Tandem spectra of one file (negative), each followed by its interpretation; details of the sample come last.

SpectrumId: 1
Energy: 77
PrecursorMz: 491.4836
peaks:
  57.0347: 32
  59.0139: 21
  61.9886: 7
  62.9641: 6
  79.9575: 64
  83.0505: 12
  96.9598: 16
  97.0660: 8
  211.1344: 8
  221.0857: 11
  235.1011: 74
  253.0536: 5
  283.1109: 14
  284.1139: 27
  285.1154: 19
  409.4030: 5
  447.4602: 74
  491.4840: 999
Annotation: Tentative composition C33H63O2-. Eluted at 42 s.

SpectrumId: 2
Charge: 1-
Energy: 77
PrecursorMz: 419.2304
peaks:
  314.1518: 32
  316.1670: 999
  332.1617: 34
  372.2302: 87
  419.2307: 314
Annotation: Tentative formulas, best first: C21H31N4O5-, score 0.29. Eluted at 42 s.

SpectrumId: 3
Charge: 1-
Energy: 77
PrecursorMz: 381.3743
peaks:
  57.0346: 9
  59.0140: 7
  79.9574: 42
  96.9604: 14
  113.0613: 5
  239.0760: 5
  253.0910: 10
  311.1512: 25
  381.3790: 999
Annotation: Not annotated. Eluted at 43 s.

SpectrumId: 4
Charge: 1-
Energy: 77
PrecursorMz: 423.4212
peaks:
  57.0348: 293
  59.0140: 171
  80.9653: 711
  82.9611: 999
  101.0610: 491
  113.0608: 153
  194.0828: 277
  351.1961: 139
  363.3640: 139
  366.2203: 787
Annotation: No annotation. Eluted at 43 s.

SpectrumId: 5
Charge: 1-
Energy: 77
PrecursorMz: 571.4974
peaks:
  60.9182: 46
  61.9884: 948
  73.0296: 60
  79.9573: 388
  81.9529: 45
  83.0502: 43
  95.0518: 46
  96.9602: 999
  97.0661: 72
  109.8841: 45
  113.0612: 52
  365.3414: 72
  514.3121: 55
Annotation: Tentative composition C34H68ClN2O2-. This ion alone may not settle the call. Much of the strong signal is not assigned to this ion. Eluted at 43 s.

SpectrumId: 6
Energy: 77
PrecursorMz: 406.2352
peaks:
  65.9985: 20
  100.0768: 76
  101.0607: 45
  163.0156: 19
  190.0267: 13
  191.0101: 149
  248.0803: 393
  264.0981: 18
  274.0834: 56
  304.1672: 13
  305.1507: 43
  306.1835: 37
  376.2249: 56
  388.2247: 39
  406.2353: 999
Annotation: Losses from the precursor: CH2O to 376.2249. Tentative formulas, best first: C21H32N3O5-, score 0.63. Top candidate: [M-H]- of C21H33N3O5. Under C21H32N3O5-: peaks explained: 388.2247 C21H30N3O4-, 376.2249 C20H30N3O4-, 305.1507 C16H21N2O4-, 264.0981 C12H14N3O4-, 101.0607 C5H9O2-, 100.0768 C5H10NO-, 65.9985 C3NO-. Eluted at 44 s.

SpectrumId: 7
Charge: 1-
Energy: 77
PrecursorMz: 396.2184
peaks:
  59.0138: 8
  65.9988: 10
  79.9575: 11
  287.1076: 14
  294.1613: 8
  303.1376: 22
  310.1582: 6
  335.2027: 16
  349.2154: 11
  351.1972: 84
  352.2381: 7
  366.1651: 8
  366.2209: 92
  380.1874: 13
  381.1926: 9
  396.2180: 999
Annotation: Losses from the precursor: CH3NO to 351.1972. Tentative formulas, best first: C24H30NO4-, score 0.88. Top candidate: [M-H]- of C24H31NO4. Under C24H30NO4-: peaks explained: 380.1874 C23H26NO4-, 351.1972 C23H27O3-, 335.2027 C23H27O2-, 65.9988 C3NO-, 59.0138 C2H3O2-. Eluted at 44 s.

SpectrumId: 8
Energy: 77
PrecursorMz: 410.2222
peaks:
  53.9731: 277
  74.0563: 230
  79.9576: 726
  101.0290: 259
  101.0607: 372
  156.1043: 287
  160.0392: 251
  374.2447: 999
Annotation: Tentative composition C21H33ClN3O3-. This ion alone may not settle the call. Eluted at 45 s.

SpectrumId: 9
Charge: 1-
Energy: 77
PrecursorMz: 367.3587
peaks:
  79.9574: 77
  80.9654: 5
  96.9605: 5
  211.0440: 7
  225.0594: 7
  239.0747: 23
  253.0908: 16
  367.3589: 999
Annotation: Tentative composition C24H47O2-. Eluted at 45 s.

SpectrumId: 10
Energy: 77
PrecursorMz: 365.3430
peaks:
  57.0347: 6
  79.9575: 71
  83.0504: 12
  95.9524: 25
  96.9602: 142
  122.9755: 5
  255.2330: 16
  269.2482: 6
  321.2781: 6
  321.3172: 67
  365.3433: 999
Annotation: Likely formula C24H46O2 ([M-H]-, ion C24H45O2-). Eluted at 45 s.

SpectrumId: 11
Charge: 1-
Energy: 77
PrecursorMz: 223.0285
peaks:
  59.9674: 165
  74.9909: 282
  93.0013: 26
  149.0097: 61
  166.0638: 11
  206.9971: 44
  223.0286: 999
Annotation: Tentative formulas, best first: C7H11O6S-, score 0.79. Top candidate: [M-H]- of C7H12O6S. Under C7H11O6S-: main product ions: 206.9971 C6H7O6S-, 149.0097 C4H5O6-, 93.0013 C2H5O2S-, 74.9909 C2H3OS-. Eluted at 45 s.

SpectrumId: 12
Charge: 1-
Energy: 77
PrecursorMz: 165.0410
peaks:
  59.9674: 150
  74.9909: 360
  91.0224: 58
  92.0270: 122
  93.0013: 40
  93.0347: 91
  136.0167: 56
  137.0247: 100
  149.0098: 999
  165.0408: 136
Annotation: Tentative formulas, best first: C6H13OS2-, score 0.50. Eluted at 45 s.

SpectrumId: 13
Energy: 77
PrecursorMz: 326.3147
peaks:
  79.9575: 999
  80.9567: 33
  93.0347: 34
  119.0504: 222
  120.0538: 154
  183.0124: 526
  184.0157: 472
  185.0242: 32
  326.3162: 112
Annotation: Tentative composition C21H41O2-. What was isolated is the M+1 isotope of that ion. The spectrum may be mixed. Eluted at 46 s.

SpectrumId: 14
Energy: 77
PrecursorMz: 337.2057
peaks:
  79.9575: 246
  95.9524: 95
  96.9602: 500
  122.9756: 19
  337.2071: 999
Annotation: [M-H]- of C16H34O5S; probably 2-tetradecoxyethyl hydrogen sulfate, CCCCCCCCCCCCCCOCCOS(=O)(=O)O or a near isomer. Likely class: Organic sulfuric acids and derivatives. Estimated probability 0.79. Eluted at 47 s.
Chance of each structure for C16H34O5S [M-H]-: 2-tetradecoxyethyl hydrogen sulfate, CCCCCCCCCCCCCCOCCOS(=O)(=O)O: 0.79; other: 0.21
Assigned peaks: 96.9602 HO4S-; 337.2071 precursor

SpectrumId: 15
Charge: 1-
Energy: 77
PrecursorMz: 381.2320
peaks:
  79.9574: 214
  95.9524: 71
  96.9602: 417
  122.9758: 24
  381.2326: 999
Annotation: Tentatively 2-(2-tetradecoxyethoxy)ethyl hydrogen sulfate, CCCCCCCCCCCCCCOCCOCCOS(=O)(=O)O or a related isomer (C18H38O6S, [M-H]-). Likely class: Organic sulfuric acids and derivatives. Estimated probability 0.59. Eluted at 47 s.
Chance of each structure for C18H38O6S [M-H]-: 2-(2-tetradecoxyethoxy)ethyl hydrogen sulfate, CCCCCCCCCCCCCCOCCOCCOS(=O)(=O)O: 0.59; other: 0.41
Assigned peaks: 96.9602 HO4S-; 122.9758 C2H3O4S-; 381.2326 precursor

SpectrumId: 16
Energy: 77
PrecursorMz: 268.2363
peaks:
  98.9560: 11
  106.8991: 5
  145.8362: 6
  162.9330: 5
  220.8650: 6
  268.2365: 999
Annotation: Tentative composition C17H31O2-. What was isolated is the M+1 isotope of that ion. Eluted at 49 s.

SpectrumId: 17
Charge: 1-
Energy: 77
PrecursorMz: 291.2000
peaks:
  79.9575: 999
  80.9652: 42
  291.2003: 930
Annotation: Tentative composition C15H31O3S-. Estimated probability 0.60. Eluted at 50 s.
Chance of each structure for C15H32O3S [M-H]-: pentadecane-1-sulfonic acid, CCCCCCCCCCCCCCCS(=O)(=O)O: 0.22; 2-methyltetradecane-1-sulfonic acid, CCCCCCCCCCCCC(C)CS(=O)(=O)O: 0.03; other: 0.75
Assigned peaks: 80.9652 HO3S-; 291.2003 precursor

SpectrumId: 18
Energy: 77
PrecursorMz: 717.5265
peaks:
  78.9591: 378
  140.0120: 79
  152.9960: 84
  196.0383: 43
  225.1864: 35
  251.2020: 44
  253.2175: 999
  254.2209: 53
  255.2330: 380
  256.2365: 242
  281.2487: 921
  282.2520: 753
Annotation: Tentatively the lipid PE 34:1 (C39H76NO8P, [M-H]-). What was isolated is the M+1 isotope of that ion. Estimated probability 0.51. Eluted at 54 s.

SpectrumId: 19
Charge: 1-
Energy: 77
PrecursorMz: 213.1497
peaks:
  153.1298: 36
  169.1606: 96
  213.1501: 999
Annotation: Composition C12H21O3-; not identified further. A better scan would help confirm this. Estimated probability 0.97. Eluted at 57 s.
Assigned peaks: 169.1606 C11H21O- (loss of CO2); 213.1501 precursor

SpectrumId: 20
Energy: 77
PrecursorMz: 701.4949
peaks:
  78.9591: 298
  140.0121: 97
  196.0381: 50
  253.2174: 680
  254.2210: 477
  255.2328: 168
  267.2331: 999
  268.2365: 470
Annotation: Tentative composition C38H71NO8P-. Eluted at 57 s.

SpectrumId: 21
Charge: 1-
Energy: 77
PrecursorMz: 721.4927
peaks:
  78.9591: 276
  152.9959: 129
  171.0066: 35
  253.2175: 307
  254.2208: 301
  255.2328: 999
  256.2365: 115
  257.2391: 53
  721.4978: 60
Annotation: Tentative composition C38H72O10P-. Eluted at 62 s.

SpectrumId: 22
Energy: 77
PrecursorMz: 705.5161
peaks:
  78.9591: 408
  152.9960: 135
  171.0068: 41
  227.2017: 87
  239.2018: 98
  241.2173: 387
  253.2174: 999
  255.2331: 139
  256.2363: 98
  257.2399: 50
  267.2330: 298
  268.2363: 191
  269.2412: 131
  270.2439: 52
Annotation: Tentative formulas, best first: C37H74N2O8P-, score 0.15. The spectrum may be mixed. Eluted at 63 s.

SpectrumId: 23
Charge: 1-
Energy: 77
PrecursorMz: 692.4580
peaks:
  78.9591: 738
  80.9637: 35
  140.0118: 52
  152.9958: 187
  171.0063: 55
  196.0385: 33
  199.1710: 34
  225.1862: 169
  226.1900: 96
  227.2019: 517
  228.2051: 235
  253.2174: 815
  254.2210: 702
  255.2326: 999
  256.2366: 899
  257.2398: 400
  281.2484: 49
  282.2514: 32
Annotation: Tentative composition C36H68O10P-. Eluted at 63 s.

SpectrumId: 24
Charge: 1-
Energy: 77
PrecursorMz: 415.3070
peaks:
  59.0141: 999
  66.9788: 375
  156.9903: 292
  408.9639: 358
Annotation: Tentative composition C23H43O6-. Much of the strong signal is not assigned to this ion. Eluted at 63 s.

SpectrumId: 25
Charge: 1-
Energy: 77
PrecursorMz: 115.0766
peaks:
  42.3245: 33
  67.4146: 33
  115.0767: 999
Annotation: Composition C6H11O2-; not identified further. A better scan would help confirm this. Eluted at 72 s.

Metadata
Species: Escherichia coli
Acquired on: Thermo Orbitrap Exploris 240
Sample: time: 2 h; material: bacterial cell pellet; strain: clinical isolate; dose: 4x MIC
Data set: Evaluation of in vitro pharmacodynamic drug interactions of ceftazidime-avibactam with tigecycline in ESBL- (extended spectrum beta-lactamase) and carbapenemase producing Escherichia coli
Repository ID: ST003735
